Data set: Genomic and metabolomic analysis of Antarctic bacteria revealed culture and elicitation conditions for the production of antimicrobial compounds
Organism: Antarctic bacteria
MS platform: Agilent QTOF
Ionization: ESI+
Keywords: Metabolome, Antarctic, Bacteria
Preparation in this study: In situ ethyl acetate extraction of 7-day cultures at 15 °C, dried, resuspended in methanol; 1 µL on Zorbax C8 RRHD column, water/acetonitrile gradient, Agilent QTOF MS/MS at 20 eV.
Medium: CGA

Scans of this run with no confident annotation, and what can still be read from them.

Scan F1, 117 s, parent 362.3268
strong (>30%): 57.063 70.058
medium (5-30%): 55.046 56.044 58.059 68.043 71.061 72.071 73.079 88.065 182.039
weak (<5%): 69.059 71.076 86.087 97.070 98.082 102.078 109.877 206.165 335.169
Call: Best ion formula, uncertain: C20H44NO4+. This scan alone may not settle the call. Some main peaks are unassigned, so the spectrum may be mixed.

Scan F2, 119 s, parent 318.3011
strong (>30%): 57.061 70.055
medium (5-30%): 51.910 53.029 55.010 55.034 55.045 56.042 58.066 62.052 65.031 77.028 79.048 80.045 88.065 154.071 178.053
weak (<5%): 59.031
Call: Best ion formula, uncertain: C18H40NO3+. This scan alone may not settle the call. Some main peaks are unassigned, so the spectrum may be mixed.

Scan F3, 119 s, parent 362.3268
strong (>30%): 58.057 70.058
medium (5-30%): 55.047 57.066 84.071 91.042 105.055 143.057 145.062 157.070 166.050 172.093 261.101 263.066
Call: Composition C20H44NO4+; not identified further. This scan alone may not settle the call. Some main peaks are unassigned, so the spectrum may be mixed.

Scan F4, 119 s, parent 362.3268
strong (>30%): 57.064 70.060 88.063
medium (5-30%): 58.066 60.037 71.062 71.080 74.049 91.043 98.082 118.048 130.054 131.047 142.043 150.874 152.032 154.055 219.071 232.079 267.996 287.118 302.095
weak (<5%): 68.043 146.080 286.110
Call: Best ion formula, uncertain: C20H44NO4+. This scan alone may not settle the call. Some main peaks are unassigned, so the spectrum may be mixed.

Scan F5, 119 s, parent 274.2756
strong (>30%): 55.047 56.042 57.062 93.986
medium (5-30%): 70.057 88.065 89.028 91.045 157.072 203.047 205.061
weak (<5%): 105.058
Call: Composition C16H36NO2+; not identified further. This scan alone may not settle the call. Some main peaks are unassigned, so the spectrum may be mixed.

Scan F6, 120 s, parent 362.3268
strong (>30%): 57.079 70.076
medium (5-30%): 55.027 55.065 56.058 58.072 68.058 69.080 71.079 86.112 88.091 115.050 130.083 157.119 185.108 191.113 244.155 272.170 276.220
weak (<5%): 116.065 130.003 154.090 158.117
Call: Best ion formula, uncertain: C20H44NO4+. This scan alone may not settle the call. Some main peaks are unassigned, so the spectrum may be mixed.

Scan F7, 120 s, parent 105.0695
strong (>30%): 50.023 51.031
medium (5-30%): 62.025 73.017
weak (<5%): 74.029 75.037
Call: Best ion formula, uncertain: C8H9+. Some main peaks are unassigned, so the spectrum may be mixed.

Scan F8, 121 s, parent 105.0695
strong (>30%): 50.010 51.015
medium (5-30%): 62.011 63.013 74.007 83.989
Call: Composition C8H9+; not identified further. Some main peaks are unassigned, so the spectrum may be mixed.

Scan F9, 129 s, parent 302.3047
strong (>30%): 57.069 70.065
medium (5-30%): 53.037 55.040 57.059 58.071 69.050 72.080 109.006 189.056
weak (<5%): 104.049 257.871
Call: C18H40NO2+; most likely C18H39NO2 as [M+H]+. No structure assigned. Class: Organonitrogen compounds. Confidence 0.90.
Peaks:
- 72.080 C4H10N+
- 70.065 C4H8N+
- 57.069 C4H9+
- 53.037 C4H5+

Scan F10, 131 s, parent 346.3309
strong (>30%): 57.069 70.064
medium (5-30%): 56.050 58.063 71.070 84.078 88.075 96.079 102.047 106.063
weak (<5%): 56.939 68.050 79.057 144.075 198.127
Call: C20H44NO3+; most likely C20H43NO3 as [M+H]+. No structure assigned. Confidence 0.75.
Candidates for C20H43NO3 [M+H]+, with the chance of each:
- 2-[2-(2-hydroxyethoxy)ethyl-tetradecylamino]ethanol, CCCCCCCCCCCCCCN(CCO)CCOCCO, p=28%
- 2-[2-hydroxyethyl(2-tetradecoxyethyl)amino]ethanol, CCCCCCCCCCCCCCOCCN(CCO)CCO, p=20%
- not listed, p=52%
Peaks:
- 96.079 C6H10N+
- 88.075 C4H10NO+
- 70.064 C4H8N+
- 68.050 C4H6N+
- 58.063 C3H8N+
- 57.069 C4H9+
- 56.050 C3H6N+

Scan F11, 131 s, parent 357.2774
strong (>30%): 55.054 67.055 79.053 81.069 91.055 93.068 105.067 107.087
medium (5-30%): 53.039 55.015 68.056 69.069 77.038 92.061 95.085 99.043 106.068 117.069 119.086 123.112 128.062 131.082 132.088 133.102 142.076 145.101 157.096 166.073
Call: Best ion formula, uncertain: C24H37O2+. Confidence 0.56.
Peaks:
- 145.101 C11H13+
- 133.102 C10H13+
- 119.086 C9H11+
- 117.069 C9H9+
- 99.043 C5H7O2+
- 95.085 C7H11+
- 93.068 C7H9+
- 91.055 C7H7+
- 81.069 C6H9+
- 79.053 C6H7+
- 77.038 C6H5+
- 69.069 C5H9+
- 67.055 C5H7+
- 55.054 C4H7+
- 53.039 C4H5+

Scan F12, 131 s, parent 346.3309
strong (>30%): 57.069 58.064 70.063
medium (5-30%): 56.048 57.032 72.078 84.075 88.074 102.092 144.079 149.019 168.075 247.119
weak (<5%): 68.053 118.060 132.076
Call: C20H44NO3+; most likely C20H43NO3 as [M+H]+. No structure assigned. Confidence 0.84.
Candidates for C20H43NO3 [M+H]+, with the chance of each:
- 2-[2-(2-hydroxyethoxy)ethyl-tetradecylamino]ethanol, CCCCCCCCCCCCCCN(CCO)CCOCCO, p=44%
- 2-[2-hydroxyethyl(2-tetradecoxyethyl)amino]ethanol, CCCCCCCCCCCCCCOCCN(CCO)CCO, p=25%
- not listed, p=31%
Peaks:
- 102.092 C5H12NO+
- 88.074 C4H10NO+
- 70.063 C4H8N+
- 58.064 C3H8N+
- 57.069 C4H9+
- 56.048 C3H6N+

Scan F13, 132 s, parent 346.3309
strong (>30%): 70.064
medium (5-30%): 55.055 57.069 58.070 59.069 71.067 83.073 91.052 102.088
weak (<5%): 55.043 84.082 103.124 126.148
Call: Tentatively 2-[2-(2-hydroxyethoxy)ethyl-tetradecylamino]ethanol, CCCCCCCCCCCCCCN(CCO)CCOCCO or a related isomer (C20H43NO3, [M+H]+). Confidence 0.51.
Peaks:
- 70.064 C4H8N+
- 57.069 C4H9+
- 55.055 C4H7+

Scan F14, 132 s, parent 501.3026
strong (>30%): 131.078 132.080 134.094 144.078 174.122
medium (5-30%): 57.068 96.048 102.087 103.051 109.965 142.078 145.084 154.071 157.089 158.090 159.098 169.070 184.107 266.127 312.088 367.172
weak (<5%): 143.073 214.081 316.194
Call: Small ions: 132.080 C9H10N+, 57.068 C4H9+.

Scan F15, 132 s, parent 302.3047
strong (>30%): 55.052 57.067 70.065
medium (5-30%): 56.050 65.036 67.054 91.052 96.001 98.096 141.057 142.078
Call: Best ion formula, uncertain: C18H40NO2+. Some main peaks are unassigned, so the spectrum may be mixed.

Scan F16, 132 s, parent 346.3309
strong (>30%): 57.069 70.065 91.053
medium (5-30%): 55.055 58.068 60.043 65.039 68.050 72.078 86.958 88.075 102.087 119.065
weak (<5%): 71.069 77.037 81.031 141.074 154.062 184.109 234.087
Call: C20H44NO3+; most likely C20H43NO3 as [M+H]+. No structure assigned. Confidence 0.75.
Candidates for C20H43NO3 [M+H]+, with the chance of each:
- 2-[2-(2-hydroxyethoxy)ethyl-tetradecylamino]ethanol, CCCCCCCCCCCCCCN(CCO)CCOCCO, p=43%
- 2-[2-hydroxyethyl(2-tetradecoxyethyl)amino]ethanol, CCCCCCCCCCCCCCOCCN(CCO)CCO, p=13%
- not listed, p=44%
Peaks:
- 91.053 C7H7+
- 88.075 C4H10NO+
- 70.065 C4H8N+
- 68.050 C4H6N+
- 65.039 C5H5+
- 60.043 C2H6NO+
- 57.069 C4H9+
- 55.055 C4H7+

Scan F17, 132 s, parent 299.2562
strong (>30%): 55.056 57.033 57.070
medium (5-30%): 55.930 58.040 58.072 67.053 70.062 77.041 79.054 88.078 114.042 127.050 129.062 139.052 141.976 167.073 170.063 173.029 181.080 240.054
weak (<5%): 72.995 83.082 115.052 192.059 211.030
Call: C18H35O3+; most likely C18H34O3 as [M+H]+. No structure assigned. Confidence 0.81.
Peaks:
- 79.054 C6H7+
- 67.053 C5H7+
- 57.070 C4H9+
- 57.033 C3H5O+
- 55.056 C4H7+

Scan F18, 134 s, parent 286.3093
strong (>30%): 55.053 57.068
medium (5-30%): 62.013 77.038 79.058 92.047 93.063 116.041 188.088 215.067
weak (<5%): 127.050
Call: Best ion formula, uncertain: C18H40NO+. Some main peaks are unassigned, so the spectrum may be mixed.

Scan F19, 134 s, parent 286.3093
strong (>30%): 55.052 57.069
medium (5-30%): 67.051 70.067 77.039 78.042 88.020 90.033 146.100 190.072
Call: Best ion formula, uncertain: C18H40NO+.
